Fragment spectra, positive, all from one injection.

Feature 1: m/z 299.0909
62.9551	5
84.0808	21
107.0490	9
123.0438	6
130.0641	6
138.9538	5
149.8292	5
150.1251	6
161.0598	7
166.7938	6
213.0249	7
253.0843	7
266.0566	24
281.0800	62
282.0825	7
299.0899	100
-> Precursor loses H2O to 281.0800. Small ions: 123.0438 C7H7O2+, 107.0490 C7H7O+, 84.0808 C5H10N+. Possible markers: 84.0808 (lysine or pipecolate immonium). Retention 3.2 min.

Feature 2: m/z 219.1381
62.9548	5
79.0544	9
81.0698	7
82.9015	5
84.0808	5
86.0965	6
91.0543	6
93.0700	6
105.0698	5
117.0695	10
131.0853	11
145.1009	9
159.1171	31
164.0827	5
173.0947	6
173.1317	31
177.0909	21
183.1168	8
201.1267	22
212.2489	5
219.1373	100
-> Precursor loses H2O to 201.1267, C3H6 to 177.0909, CH2O2 to 173.1317, C2H4O2 to 159.1171. Small ions: 173.1317 C13H17+, 159.1171 C12H15+, 145.1009 C11H13+, 131.0853 C10H11+, 117.0695 C9H9+, 105.0698 C8H9+, 93.0700 C7H9+, 91.0543 C7H7+, 86.0965 C5H12N+, 84.0808 C5H10N+, 81.0698 C6H9+, 79.0544 C6H7+. Possible markers: 91.0543 (benzyl or tropylium), 86.0965 (leucine or isoleucine immonium), 84.0808 (lysine or pipecolate immonium). Retention 3.2 min.

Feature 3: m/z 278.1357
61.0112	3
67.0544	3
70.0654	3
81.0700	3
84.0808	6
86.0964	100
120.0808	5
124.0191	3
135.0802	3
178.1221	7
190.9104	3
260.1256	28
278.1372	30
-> Ion C13H21NNaO4+, likely [M+Na]+ of C13H21NO4; structure open. A better scan would help confirm this. Retention 3.2 min.
Assigned peaks: m/z 84.0808 C5H10N+; m/z 86.0964 C5H12N+; m/z 120.0808 C8H10N+; m/z 178.1221 C11H16NO+; m/z 260.1256 C13H19NNaO3+; m/z 278.1372 C13H21NNaO4+ (precursor)

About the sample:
Organism or sample type: Mus musculus
Mass spectrometer: Q Exactive
Time: necropsy
Method: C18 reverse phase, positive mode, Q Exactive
Strain: C57BL/6N
Sleep: ad libitum
Latitude and longitude as deposited: 42.06 N, 87.67 W
Material: stool
Extract: methanol-water (1:1)
Treatment: MV
Data set: ONR Primary - Stool
Repository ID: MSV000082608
